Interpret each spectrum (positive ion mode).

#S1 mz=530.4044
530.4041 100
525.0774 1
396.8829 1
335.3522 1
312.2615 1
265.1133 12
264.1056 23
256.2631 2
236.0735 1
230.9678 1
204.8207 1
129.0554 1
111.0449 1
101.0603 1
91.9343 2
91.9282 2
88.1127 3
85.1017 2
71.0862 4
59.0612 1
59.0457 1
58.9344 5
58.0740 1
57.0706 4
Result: Small ions: 88.1127 C5H14N+, 85.1017 C6H13+, 71.0862 C5H11+, 59.0612 C2H7N2+, 57.0706 C4H9+. RT = 467 s

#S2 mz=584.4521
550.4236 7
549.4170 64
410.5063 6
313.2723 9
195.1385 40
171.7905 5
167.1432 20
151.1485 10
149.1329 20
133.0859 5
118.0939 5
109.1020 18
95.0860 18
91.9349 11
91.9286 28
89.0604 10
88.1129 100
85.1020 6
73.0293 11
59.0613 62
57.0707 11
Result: Ion formula probably C33H62NO7+. Estimated probability 0.78. RT = 472 s.
Peak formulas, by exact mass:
- 549.4170 = C33H57O6+ loss of H2O + NH3
- 195.1385 = C12H19O2+
- 167.1432 = C11H19O+
- 151.1485 = C11H19+
- 149.1329 = C11H17+
- 109.1020 = C8H13+
- 95.0860 = C7H11+
- 85.1020 = C6H13+
- 73.0293 = C3H5O2+
- 57.0707 = C4H9+

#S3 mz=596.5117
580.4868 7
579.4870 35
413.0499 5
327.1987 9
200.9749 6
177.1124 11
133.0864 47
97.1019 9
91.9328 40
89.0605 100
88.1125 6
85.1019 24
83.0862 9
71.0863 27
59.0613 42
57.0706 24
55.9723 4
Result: [M+NH4]+ of C32H66O8; a weak lead is CCCCCCCCCCCCCCCCCCOCCOCCOCCOCCOCCOCCOCCO or something close to it. Class: Organooxygen compounds. Estimated probability 0.60. RT = 465 s.
Peak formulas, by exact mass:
- 580.4868 = C31H66NO8+ loss of CH4
- 579.4870 = C32H67O8+ loss of NH3
- 97.1019 = C7H13+
- 85.1019 = C6H13+
- 83.0862 = C6H11+
- 71.0863 = C5H11+
- 57.0706 = C4H9+
Possible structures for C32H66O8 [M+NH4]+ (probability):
- CCCCCCCCCCCCCCCCCCOCCOCCOCCOCCOCCOCCOCCO: 60%
- other: 40%

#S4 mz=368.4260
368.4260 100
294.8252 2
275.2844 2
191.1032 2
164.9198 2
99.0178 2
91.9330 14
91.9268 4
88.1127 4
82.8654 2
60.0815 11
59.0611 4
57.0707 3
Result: Ion formula probably C25H54N+. RT = 464 s

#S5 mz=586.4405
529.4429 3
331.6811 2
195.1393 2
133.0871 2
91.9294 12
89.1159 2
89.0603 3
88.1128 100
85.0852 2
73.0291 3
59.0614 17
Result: Small ions: 88.1128 C5H14N+, 59.0614 C2H7N2+. RT = 470 s

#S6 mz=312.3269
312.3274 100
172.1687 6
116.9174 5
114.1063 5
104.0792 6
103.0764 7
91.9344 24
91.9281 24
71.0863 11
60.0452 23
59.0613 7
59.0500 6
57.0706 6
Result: Likely formula C20H41NO ([M+H]+, ion C20H42NO+). RT = 472 s

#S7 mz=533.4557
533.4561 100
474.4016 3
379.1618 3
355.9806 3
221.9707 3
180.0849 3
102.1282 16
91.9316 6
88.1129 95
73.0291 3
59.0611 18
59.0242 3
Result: The ion is C32H62NaO4+. This ion alone may not settle the call. Some main peaks are unassigned, so the spectrum may be mixed. RT = 464 s

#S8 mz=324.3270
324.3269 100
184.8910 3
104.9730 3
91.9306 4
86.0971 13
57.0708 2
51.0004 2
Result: Ion formula probably C21H42NO+. Estimated probability 0.79. RT = 471 s.
Peak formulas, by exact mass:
- 324.3269 = precursor
- 86.0971 = C5H12N+
- 57.0708 = C4H9+
Possible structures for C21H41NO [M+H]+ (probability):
- 1-piperidin-1-ylhexadecan-1-one, CCCCCCCCCCCCCCCC(=O)N1CCCCC1: 19%
- other: 81%

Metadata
Species: Homo sapiens
Mass spectrometer: Q-Exactive
Preparation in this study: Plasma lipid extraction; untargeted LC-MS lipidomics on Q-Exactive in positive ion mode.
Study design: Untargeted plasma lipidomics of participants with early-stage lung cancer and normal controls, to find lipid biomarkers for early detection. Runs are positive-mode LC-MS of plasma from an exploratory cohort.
Method: positive mode LC-MS, Q-Exactive
Clinical group: early-stage lung cancer
Material: plasma
Dataset: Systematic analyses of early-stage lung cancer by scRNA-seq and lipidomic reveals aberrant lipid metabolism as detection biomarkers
